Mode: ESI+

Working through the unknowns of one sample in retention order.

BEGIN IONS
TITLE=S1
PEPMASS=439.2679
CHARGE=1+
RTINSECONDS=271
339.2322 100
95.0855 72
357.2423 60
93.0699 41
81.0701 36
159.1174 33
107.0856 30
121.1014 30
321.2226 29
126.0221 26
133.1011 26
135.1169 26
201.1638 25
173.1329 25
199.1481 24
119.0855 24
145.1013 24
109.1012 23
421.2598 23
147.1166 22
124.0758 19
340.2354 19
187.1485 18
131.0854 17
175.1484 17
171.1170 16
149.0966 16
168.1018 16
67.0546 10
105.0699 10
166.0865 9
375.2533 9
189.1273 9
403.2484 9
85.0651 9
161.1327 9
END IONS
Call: C24H39O7+; most likely C24H38O7 as [M+H]+. No structure assigned.
Fragment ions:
  421.2598 C24H37O6+ (loss of H2O)
  403.2484 C24H35O5+ (loss of 2 H2O)
  375.2533 C23H35O4+ (loss of CH2O2 + H2O)
  357.2423 C23H33O3+ (loss of CH6O4)
  339.2322 C23H31O2+
  321.2226 C23H29O+
  201.1638 C15H21+
  199.1481 C15H19+
  189.1273 C13H17O+
  187.1485 C14H19+
  175.1484 C13H19+
  173.1329 C13H17+
  171.1170 C13H15+
  161.1327 C12H17+
  159.1174 C12H15+
  149.0966 C10H13O+
  147.1166 C11H15+
  145.1013 C11H13+
  135.1169 C10H15+
  133.1011 C10H13+
  131.0854 C10H11+
  121.1014 C9H13+
  119.0855 C9H11+
  109.1012 C8H13+
  107.0856 C8H11+
  105.0699 C8H9+
  95.0855 C7H11+
  93.0699 C7H9+
  85.0651 C5H9O+
  81.0701 C6H9+
  67.0546 C5H7+

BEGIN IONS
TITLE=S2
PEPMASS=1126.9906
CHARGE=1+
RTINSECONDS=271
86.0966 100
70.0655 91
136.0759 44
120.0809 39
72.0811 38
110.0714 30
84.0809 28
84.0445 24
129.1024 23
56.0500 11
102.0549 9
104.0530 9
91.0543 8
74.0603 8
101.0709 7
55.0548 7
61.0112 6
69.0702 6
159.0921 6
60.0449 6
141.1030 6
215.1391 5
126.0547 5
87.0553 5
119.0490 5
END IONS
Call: By mass alone: 159.0921 C10H11N2+, 141.1030 C7H13N2O+, 136.0759 C8H10NO+, 120.0809 C8H10N+, 102.0549 C4H8NO2+, 101.0709 C4H9N2O+, 91.0543 C7H7+, 87.0553 C3H7N2O+, 86.0966 C5H12N+, 84.0809 C5H10N+, 84.0445 C4H6NO+, 74.0603 C3H8NO+, 72.0811 C4H10N+, 70.0655 C4H8N+, 69.0702 C5H9+, 60.0449 C2H6NO+, 56.0500 C3H6N+, 55.0548 C4H7+. No confident formula. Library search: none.

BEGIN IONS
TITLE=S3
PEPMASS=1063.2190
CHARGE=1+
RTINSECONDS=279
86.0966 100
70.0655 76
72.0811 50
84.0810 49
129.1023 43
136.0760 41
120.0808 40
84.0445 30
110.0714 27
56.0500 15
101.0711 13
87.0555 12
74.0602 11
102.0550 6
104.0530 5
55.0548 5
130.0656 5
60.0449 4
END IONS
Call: By mass alone: 136.0760 C8H10NO+, 120.0808 C8H10N+, 102.0550 C4H8NO2+, 101.0711 C4H9N2O+, 87.0555 C3H7N2O+, 86.0966 C5H12N+, 84.0810 C5H10N+, 84.0445 C4H6NO+, 74.0602 C3H8NO+, 72.0811 C4H10N+, 70.0655 C4H8N+, 56.0500 C3H6N+, 55.0548 C4H7+. No confident formula. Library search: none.

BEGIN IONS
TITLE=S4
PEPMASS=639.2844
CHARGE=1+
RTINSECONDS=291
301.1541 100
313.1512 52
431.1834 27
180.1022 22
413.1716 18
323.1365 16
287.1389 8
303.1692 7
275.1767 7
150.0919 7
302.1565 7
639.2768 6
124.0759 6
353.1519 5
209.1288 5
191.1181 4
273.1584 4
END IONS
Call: Ion formula probably C33H43N4O7S+. Class: Tetrapyrroles and derivatives.
Fragment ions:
  413.1716 C22H25N2O6+
  313.1512 C13H21N4O5+
  303.1692 C17H23N2O3+
  275.1767 C16H23N2O2+
  209.1288 C11H17N2O2+
  191.1181 C11H15N2O+
  180.1022 C10H14NO2+
  150.0919 C9H12NO+
  124.0759 C7H10NO+
Structure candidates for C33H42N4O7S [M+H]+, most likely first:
  CC1=C(C=CO)C(=O)NC1Cc1[nH]c(Cc2[nH]c(C=C3NC(=O)C(C)C3C(C)S)c(C)c2CCC(=O)O)c(CCC(=O)O)c1C 0.15
  CC1=C(C(C)O)C(=O)NC1Cc1[nH]c(Cc2[nH]c(C=C3NC(=O)C(C)C3C3CS3)c(C)c2CCC(=O)O)c(CCC(=O)O)c1C 0.10
  C=CC1=C(C)C(Cc2[nH]c(CC3=C(CCC(=O)O)C(C)C4(C=C5NC(=O)C(C)C5C(C)S)ON34)c(CCC(=O)O)c2C)NC1=O 0.08
  C=CC1=C(C)C(Cc2[nH]c(Cc3[nH]c(C=C4NC(=O)C(CO)C4C(C)S)c(C)c3CCC(=O)O)c(CCC(=O)O)c2C)NC1=O 0.06
  CCC1=C(C)C(Cc2[nH]c(Cc3[nH]c(=CC4NC(=O)C(C)C4CCS)c(=CO)c3CCC(=O)O)c(CCC(=O)O)c2C)=NC1=O 0.05
  something else 0.56

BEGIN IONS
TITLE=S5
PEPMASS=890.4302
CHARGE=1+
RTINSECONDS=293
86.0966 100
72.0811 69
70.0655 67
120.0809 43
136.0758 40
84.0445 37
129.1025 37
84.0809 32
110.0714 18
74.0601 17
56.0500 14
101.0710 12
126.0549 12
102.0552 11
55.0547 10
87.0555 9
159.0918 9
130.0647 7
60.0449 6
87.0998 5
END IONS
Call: By mass alone: 159.0918 C10H11N2+, 130.0647 C9H8N+, 129.1025 C6H13N2O+, 120.0809 C8H10N+, 102.0552 C4H8NO2+, 101.0710 C4H9N2O+, 87.0555 C3H7N2O+, 86.0966 C5H12N+, 84.0809 C5H10N+, 84.0445 C4H6NO+, 74.0601 C3H8NO+, 72.0811 C4H10N+, 70.0655 C4H8N+, 60.0449 C2H6NO+, 56.0500 C3H6N+, 55.0547 C4H7+. No confident formula. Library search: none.

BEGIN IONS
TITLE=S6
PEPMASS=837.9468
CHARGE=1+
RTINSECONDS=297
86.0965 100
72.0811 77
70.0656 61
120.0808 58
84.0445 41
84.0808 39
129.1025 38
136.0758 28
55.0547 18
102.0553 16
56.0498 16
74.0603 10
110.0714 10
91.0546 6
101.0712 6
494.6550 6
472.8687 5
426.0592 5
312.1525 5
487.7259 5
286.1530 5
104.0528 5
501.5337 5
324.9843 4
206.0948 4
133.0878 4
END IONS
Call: By mass alone: 129.1025 C6H13N2O+, 120.0808 C8H10N+, 102.0553 C4H8NO2+, 101.0712 C4H9N2O+, 91.0546 C7H7+, 86.0965 C5H12N+, 84.0808 C5H10N+, 84.0445 C4H6NO+, 74.0603 C3H8NO+, 72.0811 C4H10N+, 70.0656 C4H8N+, 56.0498 C3H6N+, 55.0547 C4H7+. No confident formula. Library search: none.

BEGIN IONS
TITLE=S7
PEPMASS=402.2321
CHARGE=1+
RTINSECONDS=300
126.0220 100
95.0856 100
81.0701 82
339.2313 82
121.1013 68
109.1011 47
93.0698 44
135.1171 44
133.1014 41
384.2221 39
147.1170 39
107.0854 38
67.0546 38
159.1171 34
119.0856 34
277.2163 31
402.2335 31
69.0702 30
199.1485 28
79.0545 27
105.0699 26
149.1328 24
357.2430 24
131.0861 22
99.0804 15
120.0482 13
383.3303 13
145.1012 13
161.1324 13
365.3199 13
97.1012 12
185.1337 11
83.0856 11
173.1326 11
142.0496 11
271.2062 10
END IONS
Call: Tentatively the lipid FA 18:3;O amide of taurine (C20H35NO5S, [M+H]+).
Fragment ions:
  402.2335 precursor
  384.2221 C20H34NO4S+ (loss of H2O)
  277.2163 C18H29O2+
  271.2062 C19H27O+
  199.1485 C15H19+
  185.1337 C14H17+
  173.1326 C13H17+
  161.1324 C12H17+
  159.1171 C12H15+
  149.1328 C11H17+
  147.1170 C11H15+
  145.1012 C11H13+
  142.0496 C6H8NO3+
  135.1171 C10H15+
  133.1014 C10H13+
  131.0861 C10H11+
  126.0220 C2H8NO3S+
  121.1013 C9H13+
  120.0482 C4H10NOS+
  119.0856 C9H11+
  109.1011 C8H13+
  107.0854 C8H11+
  105.0699 C8H9+
  99.0804 C6H11O+
  97.1012 C7H13+
  95.0856 C7H11+
  93.0698 C7H9+
  83.0856 C6H11+
  81.0701 C6H9+
  79.0545 C6H7+
  69.0702 C5H9+
  67.0546 C5H7+

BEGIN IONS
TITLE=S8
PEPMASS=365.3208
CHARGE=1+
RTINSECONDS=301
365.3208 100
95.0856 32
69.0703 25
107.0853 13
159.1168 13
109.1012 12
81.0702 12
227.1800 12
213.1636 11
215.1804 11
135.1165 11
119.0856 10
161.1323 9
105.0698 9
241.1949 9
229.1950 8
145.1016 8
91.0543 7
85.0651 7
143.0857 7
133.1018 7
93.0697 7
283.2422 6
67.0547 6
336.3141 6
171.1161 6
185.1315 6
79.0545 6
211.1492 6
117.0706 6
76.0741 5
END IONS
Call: Ion formula probably C27H41+.
Fragment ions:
  365.3208 precursor
  283.2422 C21H31+ (loss of C6H10)
  241.1949 C18H25+
  229.1950 C17H25+
  227.1800 C17H23+
  215.1804 C16H23+
  213.1636 C16H21+
  211.1492 C16H19+
  171.1161 C13H15+
  161.1323 C12H17+
  159.1168 C12H15+
  145.1016 C11H13+
  143.0857 C11H11+
  135.1165 C10H15+
  133.1018 C10H13+
  119.0856 C9H11+
  117.0706 C9H9+
  109.1012 C8H13+
  107.0853 C8H11+
  105.0698 C8H9+
  95.0856 C7H11+
  93.0697 C7H9+
  91.0543 C7H7+
  81.0702 C6H9+
  79.0545 C6H7+
  69.0703 C5H9+
  67.0547 C5H7+

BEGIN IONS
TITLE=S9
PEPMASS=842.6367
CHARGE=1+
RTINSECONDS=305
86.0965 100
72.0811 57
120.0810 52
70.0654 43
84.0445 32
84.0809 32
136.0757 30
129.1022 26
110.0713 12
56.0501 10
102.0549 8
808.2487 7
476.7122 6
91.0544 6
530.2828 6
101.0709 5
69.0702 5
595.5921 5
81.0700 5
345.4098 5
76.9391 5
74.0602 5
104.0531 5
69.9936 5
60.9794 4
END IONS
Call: By mass alone: 120.0810 C8H10N+, 110.0713 C5H8N3+, 102.0549 C4H8NO2+, 101.0709 C4H9N2O+, 91.0544 C7H7+, 86.0965 C5H12N+, 84.0809 C5H10N+, 84.0445 C4H6NO+, 81.0700 C6H9+, 72.0811 C4H10N+, 70.0654 C4H8N+, 69.0702 C5H9+, 56.0501 C3H6N+. No confident formula. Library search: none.

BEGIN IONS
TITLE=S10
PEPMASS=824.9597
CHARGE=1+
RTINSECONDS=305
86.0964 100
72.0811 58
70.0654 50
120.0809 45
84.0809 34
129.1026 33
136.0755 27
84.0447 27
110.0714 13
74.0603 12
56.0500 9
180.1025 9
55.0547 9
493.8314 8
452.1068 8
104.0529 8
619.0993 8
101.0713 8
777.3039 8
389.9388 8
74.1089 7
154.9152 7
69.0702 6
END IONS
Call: By mass alone: 129.1026 C6H13N2O+, 120.0809 C8H10N+, 101.0713 C4H9N2O+, 86.0964 C5H12N+, 84.0809 C5H10N+, 84.0447 C4H6NO+, 74.0603 C3H8NO+, 72.0811 C4H10N+, 70.0654 C4H8N+, 69.0702 C5H9+, 56.0500 C3H6N+, 55.0547 C4H7+. No confident formula. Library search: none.

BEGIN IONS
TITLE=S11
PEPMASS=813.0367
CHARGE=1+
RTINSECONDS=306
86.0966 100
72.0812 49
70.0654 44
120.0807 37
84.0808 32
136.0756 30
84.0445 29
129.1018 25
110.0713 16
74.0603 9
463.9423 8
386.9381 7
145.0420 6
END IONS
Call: By mass alone: 120.0807 C8H10N+, 110.0713 C5H8N3+, 86.0966 C5H12N+, 84.0808 C5H10N+, 84.0445 C4H6NO+, 74.0603 C3H8NO+, 72.0812 C4H10N+, 70.0654 C4H8N+. No confident formula. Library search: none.

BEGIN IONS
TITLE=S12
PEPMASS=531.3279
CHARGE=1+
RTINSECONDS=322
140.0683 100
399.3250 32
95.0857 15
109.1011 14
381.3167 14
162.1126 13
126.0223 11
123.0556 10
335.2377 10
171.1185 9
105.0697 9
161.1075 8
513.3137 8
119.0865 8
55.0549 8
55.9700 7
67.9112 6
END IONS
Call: By mass alone: 161.1075 C10H13N2+, 123.0556 C6H7N2O+, 119.0865 C9H11+, 109.1011 C8H13+, 105.0697 C8H9+, 95.0857 C7H11+, 55.0549 C4H7+. No confident formula. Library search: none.

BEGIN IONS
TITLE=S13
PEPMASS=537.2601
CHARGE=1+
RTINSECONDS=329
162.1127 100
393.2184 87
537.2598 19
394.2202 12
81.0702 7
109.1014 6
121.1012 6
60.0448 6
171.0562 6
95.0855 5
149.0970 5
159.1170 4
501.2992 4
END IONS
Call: By mass alone: 121.1012 C9H13+, 109.1014 C8H13+, 81.0702 C6H9+, 60.0448 C2H6NO+. No confident formula. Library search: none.

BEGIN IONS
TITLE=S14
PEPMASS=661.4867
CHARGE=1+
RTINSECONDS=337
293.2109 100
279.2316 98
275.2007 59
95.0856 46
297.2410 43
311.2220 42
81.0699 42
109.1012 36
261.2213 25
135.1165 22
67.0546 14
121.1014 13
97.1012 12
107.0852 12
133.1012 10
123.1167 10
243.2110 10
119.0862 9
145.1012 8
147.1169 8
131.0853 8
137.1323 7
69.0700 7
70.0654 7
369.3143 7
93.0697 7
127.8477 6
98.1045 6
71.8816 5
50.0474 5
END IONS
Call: By mass alone: 147.1169 C11H15+, 145.1012 C11H13+, 137.1323 C10H17+, 135.1165 C10H15+, 133.1012 C10H13+, 131.0853 C10H11+, 123.1167 C9H15+, 121.1014 C9H13+, 119.0862 C9H11+, 109.1012 C8H13+, 107.0852 C8H11+, 97.1012 C7H13+, 95.0856 C7H11+, 93.0697 C7H9+, 81.0699 C6H9+, 70.0654 C4H8N+, 69.0700 C5H9+, 67.0546 C5H7+. Tentative formulas, best first: C36H69O10+ (score 0.43, explains 94%). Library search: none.

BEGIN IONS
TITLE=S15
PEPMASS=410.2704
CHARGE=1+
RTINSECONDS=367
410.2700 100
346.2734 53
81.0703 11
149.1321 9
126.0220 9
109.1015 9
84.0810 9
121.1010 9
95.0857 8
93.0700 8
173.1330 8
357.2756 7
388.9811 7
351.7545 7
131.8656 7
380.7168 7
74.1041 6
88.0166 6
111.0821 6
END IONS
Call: By mass alone: 173.1330 C13H17+, 149.1321 C11H17+, 121.1010 C9H13+, 109.1015 C8H13+, 95.0857 C7H11+, 93.0700 C7H9+, 84.0810 C5H10N+, 81.0703 C6H9+. Tentative formulas, best first: C26H36NO3+ (score 0.27, explains 57%). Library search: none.
